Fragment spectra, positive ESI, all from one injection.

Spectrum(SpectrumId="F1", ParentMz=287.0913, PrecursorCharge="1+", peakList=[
    (287.0911,1000,"C16H15O5+ precursor"),
    (272.0680,249,"C15H12O5+•"),
    (240.9105,155),
    (222.9000,43),
    (160.8326,21),
    (108.8990,19),
    (84.9598,21),
    (61.9181,20)
])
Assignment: Best ion formula, uncertain: C16H15O5+. Confidence 0.65. Elutes at 350 s.
Chance of each structure for C16H14O5 [M+H]+: Heminigerone, COc1cc(OC)c2c(O)c3c(=O)cc(C)oc3cc2c1, p=11%; Lichexanthone, COc1cc(C)c2c(=O)c3c(O)cc(OC)cc3oc2c1, p=6%; 3-hydroxy-8,10-dimethoxy-1-methylbenzo[c]chromen-6-one, COc1cc(OC)c2c(c1)c(=O)oc1cc(O)cc(C)c12, p=5%; Flavasperone, COc1cc(OC)c2c(c1)cc(O)c1c(=O)cc(C)oc12, p=5%; Dereplicator Identification - Quinquangulin, COc1cc(O)c2c(O)c3c(=O)cc(C)oc3cc2c1C, p=3%; other, p=70%

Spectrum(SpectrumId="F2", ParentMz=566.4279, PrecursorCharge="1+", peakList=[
    (453.3434,74,"C24H45N4O4+ (loss of C6H11NO)"),
    (425.3491,59,"C23H45N4O3+ (loss of C7H11NO2)"),
    (374.0143,55),
    (340.2589,431,"C18H34N3O3+"),
    (295.2378,69,"C17H31N2O2+"),
    (228.1807,57),
    (227.1756,1000,"C12H23N2O2+"),
    (199.1799,568,"C11H23N2O+"),
    (154.1596,56,"C10H20N+"),
    (86.0965,900,"C5H12N+")
])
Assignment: Tentatively Viscumamide, CCC(C)C1NC(=O)C(CC(C)C)NC(=O)C(C(C)CC)NC(=O)C(CC(C)C)NC(=O)C(CC(C)C)NC1=O or a related isomer (C30H55N5O5, [M+H]+). Class: Carboxylic acids and derivatives. Confidence 0.51. Elutes at 386 s.
Chance of each structure for C30H55N5O5 [M+H]+: CC(C)CC1NC(=O)C(CC(C)C)NC(=O)C(CC(C)C)NC(=O)C(CC(C)C)NC(=O)C(CC(C)C)NC1=O, p=19%; Viscumamide, CCC(C)C1NC(=O)C(CC(C)C)NC(=O)C(C(C)CC)NC(=O)C(CC(C)C)NC(=O)C(CC(C)C)NC1=O, p=13%; Clavatustide C, CCC(C)C1NC(=O)C(CC(C)C)NC(=O)C(CC(C)C)NC(=O)C(CC(C)C)NC(=O)C(C(C)CC)NC1=O, p=7%; Cyclo-(L-Ile-Leu-Leu-Leu-Leu), CCC(C)C1NC(=O)C(CC(C)C)NC(=O)C(CC(C)C)NC(=O)C(CC(C)C)NC(=O)C(CC(C)C)NC1=O, p=7%; other, p=54%

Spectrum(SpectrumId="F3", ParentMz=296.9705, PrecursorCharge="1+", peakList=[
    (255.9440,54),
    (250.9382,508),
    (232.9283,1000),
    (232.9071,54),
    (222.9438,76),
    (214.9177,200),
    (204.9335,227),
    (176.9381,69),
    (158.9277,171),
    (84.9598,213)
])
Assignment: Reads as inorganic or metal-containing ion. Confidence 0.80. Elutes at 409 s.

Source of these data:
Source given for the study: C57BL/6N
MS platform: Q Exactive
Time: necropsy
Material: drinking water
Method: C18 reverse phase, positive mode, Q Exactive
Latitude and longitude as deposited: 42.06 N, 87.67 W
Extract: methanol-water (1:1)
Data set: ONR Primary - Stool
Accession: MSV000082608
